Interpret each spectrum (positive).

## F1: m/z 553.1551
151.041=14 | 165.054=15 C9H9O3+ | 177.054=16 C10H9O3+ | 181.049=57 C9H9O4+ | 182.051=9 |
207.065=18 C11H11O4+ | 221.080=100 C12H13O4+ | 222.084=15 | 223.059=49 C11H11O5+ | 249.109=12 |
273.073=10 C15H13O5+ | 301.067=19 C16H13O6+ | 303.053=21 C8H15O12+ | 349.092=13 C17H17O8+
Result: Ion formula probably C25H29O14+. tR 3.8 min.

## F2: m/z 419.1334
167.068=14 | 179.036=19 | 181.050=33 C9H9O4+ | 191.069=11 C11H11O3+ | 207.068=18 |
249.105=12 | 251.092=100 C13H15O5+ | 252.096=22 | 275.090=19 C15H15O5+ | 303.089=19 |
309.075=18 C18H13O5+ | 315.087=39 C17H15O6+ | 331.079=13 C17H15O7+ (C4H8O2 lost) | 341.099=16 C19H17O6+ (C2H6O3 lost)
Result: Ion C21H23O9+, likely [M+H]+ of C21H22O9; structure open. tR 3.9 min.

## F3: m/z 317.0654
105.033=36 C7H5O+ | 129.102=9 | 149.059=100 C9H9O2+ | 150.060=21 | 158.083=10 |
167.030=5 | 190.025=6 | 246.051=6 | 274.046=6 | 285.038=5 C15H9O6+ (CH4O lost) |
302.041=24 | 317.067=32 precursor
Result: Ion formula probably C16H13O7+. tR 4.1 min.

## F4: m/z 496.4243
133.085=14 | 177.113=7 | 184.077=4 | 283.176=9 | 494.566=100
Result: Ion formula probably C26H58NO7+. Some main peaks are unassigned, so the spectrum may be mixed. tR 8.5 min.

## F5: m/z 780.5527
86.098=3 | 146.981=21 C2H5NaO4P+ | 184.073=100 | 185.075=5 | 466.526=8 |
467.537=7 | 575.496=12 | 576.509=4 | 597.485=25 | 598.489=10 |
721.479=24 C39H71NaO8P+ (C3H9N lost) | 722.483=17 | 723.495=4 | 780.552=48 precursor
Result: Ion formula probably C42H80NNaO8P+. Likely class: Glycerophospholipids. tR 8.7 min.

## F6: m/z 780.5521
146.982=9 C2H5NaO4P+ | 184.073=100 | 185.077=4 | 575.501=4 | 597.484=8 |
598.490=3 | 721.481=8 C39H71NaO8P+ (C3H9N lost) | 722.481=5 | 780.555=11 precursor
Result: Ion formula probably C42H80NNaO8P+. Likely class: Glycerophospholipids. tR 9.2 min.

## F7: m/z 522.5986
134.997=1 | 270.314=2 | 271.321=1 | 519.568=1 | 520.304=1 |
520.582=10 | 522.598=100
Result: Ion formula C36H76N+; adduct and structure open. tR 12.0 min.

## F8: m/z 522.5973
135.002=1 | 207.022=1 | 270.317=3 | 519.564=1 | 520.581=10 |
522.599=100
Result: Ion formula C36H76N+; adduct and structure open. tR 12.5 min.

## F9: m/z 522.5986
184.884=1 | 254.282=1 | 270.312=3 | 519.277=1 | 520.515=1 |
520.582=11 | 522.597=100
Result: Ion formula C36H76N+; adduct and structure open. tR 13.0 min.

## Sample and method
Source given for the study: food fermentation metagenome
Mass spectrometer: maXis
Preparation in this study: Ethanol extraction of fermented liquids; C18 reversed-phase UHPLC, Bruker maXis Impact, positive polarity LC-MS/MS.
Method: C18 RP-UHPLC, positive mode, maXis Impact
Extract: ethanol
Project: GFOP - Food - Plate3 fermentedLQ
